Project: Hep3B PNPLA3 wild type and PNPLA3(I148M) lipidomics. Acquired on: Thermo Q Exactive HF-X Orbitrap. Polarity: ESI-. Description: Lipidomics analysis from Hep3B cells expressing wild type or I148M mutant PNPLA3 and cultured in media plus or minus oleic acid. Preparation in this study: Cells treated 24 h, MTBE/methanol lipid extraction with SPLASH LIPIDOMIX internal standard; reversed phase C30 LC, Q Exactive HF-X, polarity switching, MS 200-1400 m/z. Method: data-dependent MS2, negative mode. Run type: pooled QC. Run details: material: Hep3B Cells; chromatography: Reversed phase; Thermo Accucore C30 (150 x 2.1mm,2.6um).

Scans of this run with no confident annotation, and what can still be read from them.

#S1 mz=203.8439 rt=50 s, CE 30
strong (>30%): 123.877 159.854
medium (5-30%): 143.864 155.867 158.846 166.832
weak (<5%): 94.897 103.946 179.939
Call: Likely inorganic or metal-containing ion. Confidence 0.80.

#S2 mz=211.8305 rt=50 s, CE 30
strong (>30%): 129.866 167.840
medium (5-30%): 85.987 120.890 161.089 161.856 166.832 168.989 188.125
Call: Likely inorganic or metal-containing ion. Confidence 0.80.

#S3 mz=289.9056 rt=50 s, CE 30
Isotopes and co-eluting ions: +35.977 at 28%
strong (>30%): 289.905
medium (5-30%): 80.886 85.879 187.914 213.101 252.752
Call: Likely inorganic or metal-containing ion. Confidence 0.65.

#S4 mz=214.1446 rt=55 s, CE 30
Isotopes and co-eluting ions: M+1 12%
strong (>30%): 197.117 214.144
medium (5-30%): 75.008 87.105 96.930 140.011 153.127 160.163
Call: Tentative composition C11H20NO3-. Confidence 0.68.
Peaks: 214.144 precursor; 197.117 C11H17O3- (NH3 lost); 153.127 C10H17O- (CH3NO2 lost); 75.008 C2H3O3-

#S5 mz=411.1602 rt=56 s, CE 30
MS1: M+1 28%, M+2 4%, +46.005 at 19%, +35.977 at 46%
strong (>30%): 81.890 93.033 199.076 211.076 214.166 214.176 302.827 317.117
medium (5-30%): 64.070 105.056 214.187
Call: [M-H]- of C27H24O4; best candidate, uncertain: Oc1ccccc1Cc1cccc(Cc2cccc(Cc3ccccc3O)c2O)c1O.

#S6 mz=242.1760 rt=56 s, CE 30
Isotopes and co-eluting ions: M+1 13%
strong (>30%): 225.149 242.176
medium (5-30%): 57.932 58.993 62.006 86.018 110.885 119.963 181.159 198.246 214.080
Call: Tentative composition C13H24NO3-.

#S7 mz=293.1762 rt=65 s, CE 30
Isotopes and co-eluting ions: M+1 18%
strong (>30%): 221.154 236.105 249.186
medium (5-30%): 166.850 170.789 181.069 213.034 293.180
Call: Tentative composition C17H25O4-. Confidence 0.74.
Peaks: 249.186 C16H25O2- (CO2 lost); 236.105 C13H16O4-•; 221.154 C14H21O2- (C3H4O2 lost)

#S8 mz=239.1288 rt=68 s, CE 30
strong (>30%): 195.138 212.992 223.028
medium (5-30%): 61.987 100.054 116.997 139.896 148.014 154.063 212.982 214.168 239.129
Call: Tentative composition C13H19O4-. Some main peaks are unassigned, so the spectrum may be mixed. The spectrum may be mixed.

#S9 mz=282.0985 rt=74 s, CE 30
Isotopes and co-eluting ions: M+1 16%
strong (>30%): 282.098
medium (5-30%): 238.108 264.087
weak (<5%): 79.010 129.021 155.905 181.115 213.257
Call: Tentative composition C13H16NO6-. Confidence 0.74.
Peaks: 282.098 precursor; 264.087 C13H14NO5- (H2O lost); 238.108 C12H16NO4- (CO2 lost)

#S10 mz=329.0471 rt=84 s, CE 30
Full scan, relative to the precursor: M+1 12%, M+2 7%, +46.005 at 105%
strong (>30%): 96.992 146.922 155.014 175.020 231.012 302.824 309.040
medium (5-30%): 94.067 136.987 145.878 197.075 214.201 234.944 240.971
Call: Precursor loses HF to 309.040.

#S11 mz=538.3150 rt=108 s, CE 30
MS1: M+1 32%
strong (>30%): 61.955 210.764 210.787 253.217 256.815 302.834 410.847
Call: Tentative composition C25H49NO9P-. Some main peaks are unassigned, so the spectrum may be mixed.

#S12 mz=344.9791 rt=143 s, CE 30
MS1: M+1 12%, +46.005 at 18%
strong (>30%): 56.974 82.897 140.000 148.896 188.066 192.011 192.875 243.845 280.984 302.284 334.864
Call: Likely inorganic or metal-containing ion. Confidence 0.65.

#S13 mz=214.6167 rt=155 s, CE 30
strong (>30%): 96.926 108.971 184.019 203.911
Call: Likely inorganic or metal-containing ion. Confidence 0.65.

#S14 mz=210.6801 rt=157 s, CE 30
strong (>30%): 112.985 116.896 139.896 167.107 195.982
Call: Likely inorganic or metal-containing ion. Confidence 0.65. The spectrum may be mixed.

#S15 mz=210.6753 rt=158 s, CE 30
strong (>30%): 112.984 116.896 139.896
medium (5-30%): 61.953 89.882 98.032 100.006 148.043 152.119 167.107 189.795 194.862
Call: Likely inorganic or metal-containing ion. Confidence 0.65. The spectrum may be mixed.

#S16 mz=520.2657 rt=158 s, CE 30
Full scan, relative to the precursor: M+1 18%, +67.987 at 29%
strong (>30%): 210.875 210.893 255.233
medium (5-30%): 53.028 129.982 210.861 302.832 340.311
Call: Tentative composition C22H44NNaO9P-. This ion alone may not settle the call. Some main peaks are unassigned, so the spectrum may be mixed.

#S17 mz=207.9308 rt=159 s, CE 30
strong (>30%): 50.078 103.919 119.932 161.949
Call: Likely inorganic or metal-containing ion. Confidence 0.65.

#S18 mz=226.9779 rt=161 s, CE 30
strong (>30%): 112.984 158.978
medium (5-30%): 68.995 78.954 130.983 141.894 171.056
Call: Likely inorganic or metal-containing ion. Confidence 0.80.

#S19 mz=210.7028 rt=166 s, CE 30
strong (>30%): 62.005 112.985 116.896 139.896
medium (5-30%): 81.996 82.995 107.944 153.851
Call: Likely inorganic or metal-containing ion. Confidence 0.65. The spectrum may be mixed.

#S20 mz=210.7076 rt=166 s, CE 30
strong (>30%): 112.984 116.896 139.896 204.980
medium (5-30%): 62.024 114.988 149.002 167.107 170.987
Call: Likely inorganic or metal-containing ion. Confidence 0.65. The spectrum may be mixed.

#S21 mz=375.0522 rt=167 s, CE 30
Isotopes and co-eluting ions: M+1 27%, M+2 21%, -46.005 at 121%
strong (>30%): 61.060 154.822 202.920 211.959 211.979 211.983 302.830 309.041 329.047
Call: Likely inorganic or metal-containing ion. Confidence 0.65.

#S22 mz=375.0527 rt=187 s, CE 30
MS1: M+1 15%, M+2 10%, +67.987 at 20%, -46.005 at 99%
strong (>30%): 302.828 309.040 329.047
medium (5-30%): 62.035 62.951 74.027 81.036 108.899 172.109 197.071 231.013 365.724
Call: Precursor loses CH2O2 to 329.047.

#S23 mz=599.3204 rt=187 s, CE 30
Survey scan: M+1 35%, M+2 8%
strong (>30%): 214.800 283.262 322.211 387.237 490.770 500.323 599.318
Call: Tentative composition C27H52O12P-.

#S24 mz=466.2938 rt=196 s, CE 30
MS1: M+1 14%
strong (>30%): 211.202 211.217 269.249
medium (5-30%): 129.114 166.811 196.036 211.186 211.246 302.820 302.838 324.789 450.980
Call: Tentatively the lipid LPE 17:0 (C22H46NO7P, [M-H]-). Some main peaks are unassigned, so the spectrum may be mixed.

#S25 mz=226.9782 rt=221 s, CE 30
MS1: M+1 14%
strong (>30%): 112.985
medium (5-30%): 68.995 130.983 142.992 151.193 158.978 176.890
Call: Likely inorganic or metal-containing ion. Confidence 0.80.
